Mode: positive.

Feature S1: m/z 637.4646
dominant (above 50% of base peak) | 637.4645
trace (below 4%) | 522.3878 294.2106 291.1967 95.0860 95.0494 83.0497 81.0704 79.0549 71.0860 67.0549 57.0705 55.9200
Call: Tentative formulas, best first: C35H66NaO8+, score 0.57. The first would be C35H66O8 as [M+Na]+. Under C35H66NaO8+: assigned ions: 291.1967 C18H27O3+, 95.0860 C7H11+, 95.0494 C6H7O+, 83.0497 C5H7O+, 81.0704 C6H9+, 79.0549 C6H7+, 71.0860 C5H11+, 67.0549 C5H7+, 57.0705 C4H9+. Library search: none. CE 27.5.

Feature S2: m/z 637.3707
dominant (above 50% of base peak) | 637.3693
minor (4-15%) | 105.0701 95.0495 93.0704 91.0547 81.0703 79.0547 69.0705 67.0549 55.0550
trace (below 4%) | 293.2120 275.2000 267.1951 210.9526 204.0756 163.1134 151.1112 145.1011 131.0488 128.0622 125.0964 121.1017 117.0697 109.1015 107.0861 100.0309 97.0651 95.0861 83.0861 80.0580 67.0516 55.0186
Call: Fragments with one fitting formula: 145.1011 C11H13+, 125.0964 C8H13O+, 121.1017 C9H13+, 117.0697 C9H9+, 109.1015 C8H13+, 107.0861 C8H11+, 105.0701 C8H9+, 97.0651 C6H9O+, 95.0861 C7H11+, 95.0495 C6H7O+, 93.0704 C7H9+, 91.0547 C7H7+, 83.0861 C6H11+, 81.0703 C6H9+, 79.0547 C6H7+, 69.0705 C5H9+, 67.0549 C5H7+. Possible markers: 91.0547 (benzyl or tropylium). Tentative formulas, best first: C36H54NaO8+, score 0.21. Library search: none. CE 27.5.

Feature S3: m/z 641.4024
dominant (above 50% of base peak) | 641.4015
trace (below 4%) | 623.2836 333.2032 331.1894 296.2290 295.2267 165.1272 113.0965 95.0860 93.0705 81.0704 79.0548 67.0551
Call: Ion formula probably C36H58NaO8+. CE 27.5.
Assigned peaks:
  641.4015 C36H58NaO8+ precursor
  333.2032 C18H30NaO4+
  295.2267 C18H31O3+
  165.1272 C11H17O+
  113.0965 C7H13O+
  95.0860 C7H11+
  93.0705 C7H9+
  81.0704 C6H9+
  79.0548 C6H7+
  67.0551 C5H7+

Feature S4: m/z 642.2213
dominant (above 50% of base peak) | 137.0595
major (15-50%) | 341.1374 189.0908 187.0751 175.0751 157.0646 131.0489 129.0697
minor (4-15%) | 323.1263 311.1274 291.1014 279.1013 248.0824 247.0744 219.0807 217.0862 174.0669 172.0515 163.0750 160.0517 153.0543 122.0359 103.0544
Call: Fragments with one fitting formula: 129.0697 C10H9+, 103.0544 C8H7+. Tentative formulas, best first: C23H41NNaO18+, score 0.09. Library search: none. CE 27.5.

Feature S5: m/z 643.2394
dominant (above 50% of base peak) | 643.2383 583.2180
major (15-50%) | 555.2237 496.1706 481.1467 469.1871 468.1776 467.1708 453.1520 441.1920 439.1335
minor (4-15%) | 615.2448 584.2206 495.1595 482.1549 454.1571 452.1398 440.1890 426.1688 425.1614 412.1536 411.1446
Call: Ion formula probably C34H35N4O9+. CE 27.5.
Assigned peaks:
  643.2383 C34H35N4O9+ precursor
  615.2448 C33H35N4O8+ (loss of CO)
  583.2180 C32H31N4O7+ (loss of C2H4O2)
  555.2237 C31H31N4O6+ (loss of C3H4O3)
  496.1706 C25H26N3O8+
  482.1549 C24H24N3O8+
  481.1467 C24H23N3O8+•
  468.1776 C24H26N3O7+
  453.1520 C23H23N3O7+•
  439.1335 C31H19O3+
  412.1536 C26H22NO4+

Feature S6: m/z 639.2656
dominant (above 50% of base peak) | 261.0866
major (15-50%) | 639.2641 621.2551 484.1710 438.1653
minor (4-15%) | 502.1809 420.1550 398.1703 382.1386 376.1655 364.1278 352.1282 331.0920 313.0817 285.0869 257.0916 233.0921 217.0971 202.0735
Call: Losses from the precursor: H2O to 621.2551. Tentative formulas, best first: C32H39N4O10+, score 0.24. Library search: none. CE 27.5.

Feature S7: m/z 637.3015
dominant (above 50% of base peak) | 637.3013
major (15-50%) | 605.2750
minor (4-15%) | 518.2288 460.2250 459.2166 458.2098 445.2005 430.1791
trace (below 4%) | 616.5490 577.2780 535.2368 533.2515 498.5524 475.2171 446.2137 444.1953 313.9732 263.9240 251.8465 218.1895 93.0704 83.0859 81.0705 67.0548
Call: C37H41N4O6+; most likely C37H40N4O6 as [M+H]+. No structure assigned. CE 27.5.
Assigned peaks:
  637.3013 C37H41N4O6+ precursor
  605.2750 C36H37N4O5+ (loss of CH4O)
  518.2288 C29H32N3O6+
  475.2171 C35H27N2+
  445.2005 C28H29O5+
  444.1953 C31H26NO2+
  93.0704 C7H9+
  83.0859 C6H11+
  81.0705 C6H9+
  67.0548 C5H7+
Candidates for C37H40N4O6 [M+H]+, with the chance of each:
  17% C=CC1=C(C)C2=CC3=NC(=C(CC(=O)OC)C4=NC(=CC5=NC(=CC1=N2)C(C)=C5CC)C(C)=C4C(=O)OC)C(CCC(=O)OC)C3C
  9% C=Cc1c2[nH]c(c1C)C=C1NC(=C3c4[nH]c(c(C)c4C(=O)C3C(=O)OC)C=c3[nH]c(c(C=O)c3CC)=C2)C(CCC(=O)OCC)C1C
  74% none of these

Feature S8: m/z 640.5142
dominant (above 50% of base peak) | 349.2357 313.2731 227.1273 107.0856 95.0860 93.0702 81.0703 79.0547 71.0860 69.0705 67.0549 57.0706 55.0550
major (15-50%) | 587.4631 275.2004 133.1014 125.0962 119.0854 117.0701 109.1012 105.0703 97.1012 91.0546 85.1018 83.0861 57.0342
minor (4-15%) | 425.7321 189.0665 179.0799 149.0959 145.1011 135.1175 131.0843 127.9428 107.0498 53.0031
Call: Fragments with one fitting formula: 149.0959 C10H13O+, 145.1011 C11H13+, 135.1175 C10H15+, 133.1014 C10H13+, 125.0962 C8H13O+, 119.0854 C9H11+, 117.0701 C9H9+, 109.1012 C8H13+, 107.0856 C8H11+, 107.0498 C7H7O+, 105.0703 C8H9+, 97.1012 C7H13+, 95.0860 C7H11+, 93.0702 C7H9+, 91.0546 C7H7+, 85.1018 C6H13+, 83.0861 C6H11+, 81.0703 C6H9+, 79.0547 C6H7+, 71.0860 C5H11+, 69.0705 C5H9+, 67.0549 C5H7+, 57.0342 C3H5O+. Possible markers: 91.0546 (benzyl or tropylium). No formula scored well. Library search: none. CE 27.5.

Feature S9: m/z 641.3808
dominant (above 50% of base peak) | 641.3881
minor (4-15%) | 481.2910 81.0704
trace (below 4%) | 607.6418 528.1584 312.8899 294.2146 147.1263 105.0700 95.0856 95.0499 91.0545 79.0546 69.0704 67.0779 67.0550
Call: Fragments with one fitting formula: 105.0700 C8H9+, 95.0856 C7H11+, 95.0499 C6H7O+, 91.0545 C7H7+, 81.0704 C6H9+, 79.0546 C6H7+, 69.0704 C5H9+. Possible markers: 91.0545 (benzyl or tropylium). No formula scored well. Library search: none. CE 27.5.

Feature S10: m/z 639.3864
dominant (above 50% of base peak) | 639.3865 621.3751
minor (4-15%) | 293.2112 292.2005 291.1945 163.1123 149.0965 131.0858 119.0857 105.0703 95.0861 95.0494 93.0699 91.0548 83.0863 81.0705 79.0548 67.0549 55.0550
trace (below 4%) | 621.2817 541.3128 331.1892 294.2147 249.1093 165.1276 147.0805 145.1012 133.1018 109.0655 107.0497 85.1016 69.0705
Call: Losses from the precursor: H2O to 621.3751. Tentative formulas, best first: C36H56NaO8+, score 0.84. The first would be C36H56O8 as [M+Na]+. Under C36H56NaO8+: fragments: 621.3751 C36H54NaO7+, 541.3128 C30H46NaO7+, 331.1892 C18H28NaO4+, 293.2112 C18H29O3+, 291.1945 C18H27O3+, 249.1093 C12H18NaO4+, 165.1276 C11H17O+, 163.1123 C11H15O+, 149.0965 C10H13O+, 147.0805 C10H11O+, 145.1012 C11H13+, 133.1018 C10H13+, 131.0858 C10H11+, 119.0857 C9H11+, 109.0655 C7H9O+, 107.0497 C7H7O+, 105.0703 C8H9+, 95.0861 C7H11+, 95.0494 C6H7O+, 93.0699 C7H9+, 91.0548 C7H7+, 85.1016 C6H13+, 83.0863 C6H11+, 81.0705 C6H9+, 79.0548 C6H7+, 69.0705 C5H9+, 67.0549 C5H7+, 55.0550 C4H7+. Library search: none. CE 27.5.

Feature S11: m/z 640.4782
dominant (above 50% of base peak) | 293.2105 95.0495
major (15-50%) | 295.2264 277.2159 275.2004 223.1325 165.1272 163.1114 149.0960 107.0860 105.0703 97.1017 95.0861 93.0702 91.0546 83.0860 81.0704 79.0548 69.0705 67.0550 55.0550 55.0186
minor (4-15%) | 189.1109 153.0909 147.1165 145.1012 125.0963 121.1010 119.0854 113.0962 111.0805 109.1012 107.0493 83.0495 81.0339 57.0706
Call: C36H66NO8+; most likely C36H62O8 as [M+NH4]+. No structure assigned. CE 27.5.
Assigned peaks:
  295.2264 C18H31O3+
  293.2105 C18H29O3+
  277.2159 C18H29O2+
  275.2004 C18H27O2+
  223.1325 C13H19O3+
  165.1272 C11H17O+
  163.1114 C11H15O+
  153.0909 C9H13O2+
  149.0960 C10H13O+
  147.1165 C11H15+
  145.1012 C11H13+
  125.0963 C8H13O+
  121.1010 C9H13+
  119.0854 C9H11+
  113.0962 C7H13O+
  111.0805 C7H11O+
  109.1012 C8H13+
  107.0860 C8H11+
  107.0493 C7H7O+
  105.0703 C8H9+
  97.1017 C7H13+
  95.0861 C7H11+
  95.0495 C6H7O+
  93.0702 C7H9+
  91.0546 C7H7+
  83.0860 C6H11+
  83.0495 C5H7O+
  81.0704 C6H9+
  81.0339 C5H5O+
  79.0548 C6H7+
  69.0705 C5H9+
  67.0550 C5H7+
  57.0706 C4H9+
  55.0550 C4H7+
  55.0186 C3H3O+

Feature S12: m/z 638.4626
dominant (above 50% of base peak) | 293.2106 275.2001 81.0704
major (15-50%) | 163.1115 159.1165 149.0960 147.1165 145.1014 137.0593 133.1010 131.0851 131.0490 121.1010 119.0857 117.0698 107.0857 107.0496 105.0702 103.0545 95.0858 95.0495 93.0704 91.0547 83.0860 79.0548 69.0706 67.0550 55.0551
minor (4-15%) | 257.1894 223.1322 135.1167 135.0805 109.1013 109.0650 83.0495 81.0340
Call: C36H64NO8+; most likely C36H60O8 as [M+NH4]+. No structure assigned. CE 27.5.
Assigned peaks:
  293.2106 C18H29O3+
  275.2001 C18H27O2+
  257.1894 C18H25O+
  223.1322 C13H19O3+
  163.1115 C11H15O+
  159.1165 C12H15+
  149.0960 C10H13O+
  147.1165 C11H15+
  145.1014 C11H13+
  137.0593 C8H9O2+
  135.1167 C10H15+
  135.0805 C9H11O+
  133.1010 C10H13+
  131.0851 C10H11+
  131.0490 C9H7O+
  121.1010 C9H13+
  119.0857 C9H11+
  117.0698 C9H9+
  109.1013 C8H13+
  109.0650 C7H9O+
  107.0857 C8H11+
  107.0496 C7H7O+
  105.0702 C8H9+
  103.0545 C8H7+
  95.0858 C7H11+
  95.0495 C6H7O+
  93.0704 C7H9+
  91.0547 C7H7+
  83.0860 C6H11+
  83.0495 C5H7O+
  81.0704 C6H9+
  81.0340 C5H5O+
  79.0548 C6H7+
  69.0706 C5H9+
  67.0550 C5H7+
  55.0551 C4H7+

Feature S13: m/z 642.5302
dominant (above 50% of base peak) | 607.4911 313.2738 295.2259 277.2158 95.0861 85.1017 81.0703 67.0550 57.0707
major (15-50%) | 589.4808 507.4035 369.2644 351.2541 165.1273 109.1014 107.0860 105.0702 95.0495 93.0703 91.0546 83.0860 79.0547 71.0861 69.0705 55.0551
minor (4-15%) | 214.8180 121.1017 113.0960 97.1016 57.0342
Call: Fragments with one fitting formula: 165.1273 C11H17O+, 121.1017 C9H13+, 113.0960 C7H13O+, 109.1014 C8H13+, 107.0860 C8H11+, 105.0702 C8H9+, 97.1016 C7H13+, 95.0861 C7H11+, 95.0495 C6H7O+, 93.0703 C7H9+, 91.0546 C7H7+, 85.1017 C6H13+, 83.0860 C6H11+, 81.0703 C6H9+, 79.0547 C6H7+, 71.0861 C5H11+, 69.0705 C5H9+. Possible markers: 91.0546 (benzyl or tropylium). No formula scored well. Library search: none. CE 27.5.

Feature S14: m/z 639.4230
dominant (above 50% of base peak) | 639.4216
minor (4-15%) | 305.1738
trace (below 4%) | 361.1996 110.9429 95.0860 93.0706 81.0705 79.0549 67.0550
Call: Ion formula probably C37H60NaO7+. CE 27.5.
Assigned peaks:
  639.4216 C37H60NaO7+ precursor
  361.1996 C19H30NaO5+
  95.0860 C7H11+
  93.0706 C7H9+
  81.0705 C6H9+
  79.0549 C6H7+
  67.0550 C5H7+

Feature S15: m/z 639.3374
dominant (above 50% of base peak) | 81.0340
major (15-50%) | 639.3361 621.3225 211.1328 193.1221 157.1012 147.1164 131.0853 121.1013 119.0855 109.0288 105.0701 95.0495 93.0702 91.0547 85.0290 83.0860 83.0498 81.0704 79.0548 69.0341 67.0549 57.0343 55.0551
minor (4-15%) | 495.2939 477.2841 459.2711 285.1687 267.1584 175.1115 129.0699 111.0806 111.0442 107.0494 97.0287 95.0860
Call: Ion formula probably C33H51O12+. CE 27.5.
Assigned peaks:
  639.3361 C33H51O12+ precursor
  495.2939 C27H43O8+
  477.2841 C27H41O7+
  285.1687 C15H25O5+
  267.1584 C15H23O4+
  211.1328 C12H19O3+
  193.1221 C12H17O2+
  175.1115 C12H15O+
  157.1012 C12H13+
  147.1164 C11H15+
  131.0853 C10H11+
  129.0699 C10H9+
  121.1013 C9H13+
  119.0855 C9H11+
  111.0806 C7H11O+
  111.0442 C6H7O2+
  109.0288 C6H5O2+
  107.0494 C7H7O+
  105.0701 C8H9+
  97.0287 C5H5O2+
  95.0860 C7H11+
  95.0495 C6H7O+
  93.0702 C7H9+
  91.0547 C7H7+
  85.0290 C4H5O2+
  83.0860 C6H11+
  83.0498 C5H7O+
  81.0704 C6H9+
  81.0340 C5H5O+
  79.0548 C6H7+
  69.0341 C4H5O+
  67.0549 C5H7+
  57.0343 C3H5O+
  55.0551 C4H7+

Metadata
Source given for the study: Cycas revoluta
Acquired on: Q Exactive
Study: Reference metabolome of Cycas revoluta, several tissues, redundant spectra removed
